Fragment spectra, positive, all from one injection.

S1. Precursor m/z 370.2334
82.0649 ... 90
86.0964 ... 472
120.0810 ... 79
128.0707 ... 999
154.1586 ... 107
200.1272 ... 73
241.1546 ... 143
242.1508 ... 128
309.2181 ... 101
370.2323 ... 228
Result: Tentative composition C18H32N3O5+. Another ion of the same compound would help confirm this. Elutes at 6.4 min.
Peak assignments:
- m/z 370.2323 C18H32N3O5+ (precursor)
- m/z 309.2181 C17H29N2O3+
- m/z 241.1546 C12H21N2O3+
- m/z 200.1272 C10H18NO3+
- m/z 154.1586 C10H20N+
- m/z 128.0707 C6H10NO2+
- m/z 120.0810 C8H10N+
- m/z 86.0964 C5H12N+
- m/z 82.0649 C5H8N+

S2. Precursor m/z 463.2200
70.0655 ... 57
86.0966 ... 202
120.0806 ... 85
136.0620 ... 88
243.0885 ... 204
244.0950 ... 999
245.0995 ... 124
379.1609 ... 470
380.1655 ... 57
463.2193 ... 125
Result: Low-mass fragments fit 120.0806 C8H10N+, 86.0966 C5H12N+, 70.0655 C4H8N+. Commonly read as 86.0966 (leucine or isoleucine immonium), though other structures fit. Elutes at 6.7 min.

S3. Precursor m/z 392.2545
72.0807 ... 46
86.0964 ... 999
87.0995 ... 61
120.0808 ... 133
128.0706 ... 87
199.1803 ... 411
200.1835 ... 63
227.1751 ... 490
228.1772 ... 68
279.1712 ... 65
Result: [M+H]+ of C21H33N3O4; a weak lead is Leu-Ile-Phe, CCC(C)C(NC(=O)C(N)CC(C)C)C(=O)NC(Cc1ccccc1)C(=O)O or something close to it. Likely class: Polypeptides. Elutes at 6.5 min.
Peak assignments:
- m/z 279.1712 C15H23N2O3+
- m/z 227.1751 C12H23N2O2+
- m/z 199.1803 C11H23N2O+
- m/z 128.0706 C6H10NO2+
- m/z 120.0808 C8H10N+
- m/z 86.0964 C5H12N+
- m/z 72.0807 C4H10N+
Possible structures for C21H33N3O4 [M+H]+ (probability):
- 0.14 Leu-Leu-Phe, CC(C)CC(N)C(=O)NC(CC(C)C)C(=O)NC(Cc1ccccc1)C(=O)O
- 0.05 Ile-Leu-Phe, CCC(C)C(N)C(=O)NC(CC(C)C)C(=O)NC(Cc1ccccc1)C(=O)O
- 0.04 Ile-Ile-Phe, CCC(C)C(N)C(=O)NC(C(=O)NC(Cc1ccccc1)C(=O)O)C(C)CC
- 0.03 Leu-Ile-Phe, CCC(C)C(NC(=O)C(N)CC(C)C)C(=O)NC(Cc1ccccc1)C(=O)O
- 0.74 none of these

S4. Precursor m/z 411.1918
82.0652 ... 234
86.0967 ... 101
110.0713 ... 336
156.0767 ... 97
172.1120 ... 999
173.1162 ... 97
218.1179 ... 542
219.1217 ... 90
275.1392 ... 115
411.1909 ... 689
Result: C23H27N2O5+; most likely C23H26N2O5 as [M+H]+. No structure assigned. Elutes at 7.2 min.
Peak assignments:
- m/z 411.1909 C23H27N2O5+ (precursor)
- m/z 275.1392 C15H19N2O3+
- m/z 218.1179 C13H16NO2+
- m/z 172.1120 C12H14N+
- m/z 86.0967 C5H12N+
- m/z 82.0652 C5H8N+

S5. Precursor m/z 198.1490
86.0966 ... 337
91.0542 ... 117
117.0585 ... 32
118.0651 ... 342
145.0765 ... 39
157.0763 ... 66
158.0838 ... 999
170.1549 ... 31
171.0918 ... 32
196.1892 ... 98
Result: Tentative composition C11H20NO2+. Much of the strong signal is not assigned to this ion. Elutes at 6.1 min.

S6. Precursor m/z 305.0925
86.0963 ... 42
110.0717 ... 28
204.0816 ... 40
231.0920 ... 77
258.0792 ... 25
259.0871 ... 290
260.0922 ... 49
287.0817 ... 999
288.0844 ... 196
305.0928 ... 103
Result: C18H13N2O3+; most likely C18H12N2O3 as [M+H]+. No structure assigned. Elutes at 7.6 min.
Peak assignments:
- m/z 305.0928 C18H13N2O3+ (precursor)
- m/z 287.0817 C18H11N2O2+
- m/z 259.0871 C17H11N2O+
- m/z 231.0920 C16H11N2+

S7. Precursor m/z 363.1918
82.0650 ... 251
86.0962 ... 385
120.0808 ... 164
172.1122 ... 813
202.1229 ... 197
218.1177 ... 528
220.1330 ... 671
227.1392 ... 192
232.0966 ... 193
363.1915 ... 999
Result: Tentative composition C19H27N2O5+. Another ion of the same compound would help confirm this. Elutes at 5.7 min.
Peak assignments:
- m/z 363.1915 C19H27N2O5+ (precursor)
- m/z 232.0966 C13H14NO3+
- m/z 227.1392 C11H19N2O3+
- m/z 220.1330 C13H18NO2+
- m/z 218.1177 C13H16NO2+
- m/z 202.1229 C13H16NO+
- m/z 172.1122 C12H14N+
- m/z 120.0808 C8H10N+
- m/z 86.0962 C5H12N+
- m/z 82.0650 C5H8N+

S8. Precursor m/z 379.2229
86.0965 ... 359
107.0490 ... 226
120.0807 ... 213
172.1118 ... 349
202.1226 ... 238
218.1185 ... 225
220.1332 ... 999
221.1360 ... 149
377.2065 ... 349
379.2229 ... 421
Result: Candidate ion formulas, none certain: C20H31N2O5+ 0.26. Low-mass fragments fit 172.1118 C12H14N+, 120.0807 C8H10N+, 107.0490 C7H7O+, 86.0965 C5H12N+. Commonly read as 120.0807 (phenylalanine immonium), 86.0965 (leucine or isoleucine immonium), though other structures fit. Elutes at 6.4 min.

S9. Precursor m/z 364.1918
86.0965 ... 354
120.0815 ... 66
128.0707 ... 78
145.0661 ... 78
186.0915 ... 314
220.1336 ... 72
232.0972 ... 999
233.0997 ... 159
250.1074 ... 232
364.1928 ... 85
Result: Low-mass fragments fit 128.0707 C6H10NO2+, 86.0965 C5H12N+. Commonly read as 86.0965 (leucine or isoleucine immonium), though other structures fit. Elutes at 6.1 min.

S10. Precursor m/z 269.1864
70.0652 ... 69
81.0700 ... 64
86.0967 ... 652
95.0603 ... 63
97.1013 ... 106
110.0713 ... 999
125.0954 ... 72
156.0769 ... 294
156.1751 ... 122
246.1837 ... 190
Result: Low-mass fragments fit 156.1751 C10H22N+, 97.1013 C7H13+, 95.0603 C5H7N2+, 86.0967 C5H12N+, 81.0700 C6H9+, 70.0652 C4H8N+. Commonly read as 86.0967 (leucine or isoleucine immonium), though other structures fit. Elutes at 7.7 min.

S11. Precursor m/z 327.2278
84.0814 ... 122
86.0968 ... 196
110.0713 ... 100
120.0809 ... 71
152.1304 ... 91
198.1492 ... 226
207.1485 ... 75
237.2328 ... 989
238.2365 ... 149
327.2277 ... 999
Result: Tentative composition C17H31N2O4+. Another ion of the same compound would help confirm this. Elutes at 5.9 min.
Peak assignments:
- m/z 327.2277 C17H31N2O4+ (precursor)
- m/z 237.2328 C15H29N2+
- m/z 207.1485 C12H19N2O+
- m/z 198.1492 C11H20NO2+
- m/z 120.0809 C8H10N+
- m/z 86.0968 C5H12N+
- m/z 84.0814 C5H10N+

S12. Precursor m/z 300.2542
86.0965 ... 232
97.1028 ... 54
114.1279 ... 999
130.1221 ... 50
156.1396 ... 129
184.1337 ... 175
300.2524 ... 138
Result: Candidate ion formulas, none certain: C17H34NO3+ 0.43. Low-mass fragments fit 114.1279 C7H16N+, 86.0965 C5H12N+. Commonly read as 86.0965 (leucine or isoleucine immonium), though other structures fit. Elutes at 7.8 min.

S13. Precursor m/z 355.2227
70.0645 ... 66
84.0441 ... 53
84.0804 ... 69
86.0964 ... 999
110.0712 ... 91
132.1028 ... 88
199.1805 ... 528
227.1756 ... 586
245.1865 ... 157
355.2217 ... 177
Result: Candidate ion formulas, none certain: C18H31N2O5+ 0.79. If right, neutral C18H30N2O5, [M+H]+. Assuming C18H31N2O5+: peaks explained: 245.1865 C12H25N2O3+, 227.1756 C12H23N2O2+, 199.1805 C11H23N2O+, 86.0964 C5H12N+, 84.0804 C5H10N+, 84.0441 C4H6NO+, 70.0645 C4H8N+. Elutes at 6.2 min.

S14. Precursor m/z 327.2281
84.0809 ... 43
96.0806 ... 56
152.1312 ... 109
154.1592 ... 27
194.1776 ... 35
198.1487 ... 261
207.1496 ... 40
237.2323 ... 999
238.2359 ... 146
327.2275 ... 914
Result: Candidate ion formulas, none certain: C17H31N2O4+ 0.29. Low-mass fragments fit 96.0806 C6H10N+. Elutes at 7.8 min.

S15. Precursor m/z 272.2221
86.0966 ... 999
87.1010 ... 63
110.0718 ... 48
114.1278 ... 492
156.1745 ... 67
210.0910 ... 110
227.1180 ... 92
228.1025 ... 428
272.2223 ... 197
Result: Tentative composition C15H30NO3+. Elutes at 7.2 min.
Peak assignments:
- m/z 272.2223 C15H30NO3+ (precursor)
- m/z 156.1745 C10H22N+
- m/z 114.1278 C7H16N+
- m/z 86.0966 C5H12N+

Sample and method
Source: Pseudoalteromonas
Acquired on: impact II
Material: bacterial culture from coral isolate
Extract: fresh (wet) material
